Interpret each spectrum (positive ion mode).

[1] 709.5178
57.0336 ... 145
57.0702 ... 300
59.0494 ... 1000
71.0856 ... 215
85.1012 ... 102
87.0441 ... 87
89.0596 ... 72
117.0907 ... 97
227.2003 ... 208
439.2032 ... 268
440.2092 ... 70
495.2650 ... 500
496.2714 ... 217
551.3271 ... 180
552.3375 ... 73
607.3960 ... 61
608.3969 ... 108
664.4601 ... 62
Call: Small ions: 71.0856 C5H11+, 59.0494 C3H7O+, 57.0702 C4H9+. RT 10.4 min.

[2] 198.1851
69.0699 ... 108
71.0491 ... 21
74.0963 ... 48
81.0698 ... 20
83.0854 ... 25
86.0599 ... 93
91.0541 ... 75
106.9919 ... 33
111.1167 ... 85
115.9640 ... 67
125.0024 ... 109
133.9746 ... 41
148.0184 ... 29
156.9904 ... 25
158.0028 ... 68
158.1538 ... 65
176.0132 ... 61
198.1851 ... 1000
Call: Ion formula C12H24NO+; adduct and structure open. RT 5.7 min.

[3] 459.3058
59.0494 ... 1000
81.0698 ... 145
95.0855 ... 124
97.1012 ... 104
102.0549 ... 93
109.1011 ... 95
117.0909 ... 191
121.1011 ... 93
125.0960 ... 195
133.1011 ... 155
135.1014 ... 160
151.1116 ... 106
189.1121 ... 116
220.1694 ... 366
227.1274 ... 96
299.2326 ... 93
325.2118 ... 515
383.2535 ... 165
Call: Fragment formulas: 325.2118 C17H29N2O4+, 220.1694 C14H22NO+, 59.0494 C3H7O+. Best ion formula, uncertain: C23H43N2O7+. RT 4.7 min.

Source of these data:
Source given for the study: built environment
Mass spectrometer: Q Exactive
Sample: method: C18 positive ESI Q Exactive Plus; material: linoleum surface swab; surface location: floor_addIfOfficeOrLab; setting: office building; extract: 50% ethanol
Study: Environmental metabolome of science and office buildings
Keywords: built environment
Repository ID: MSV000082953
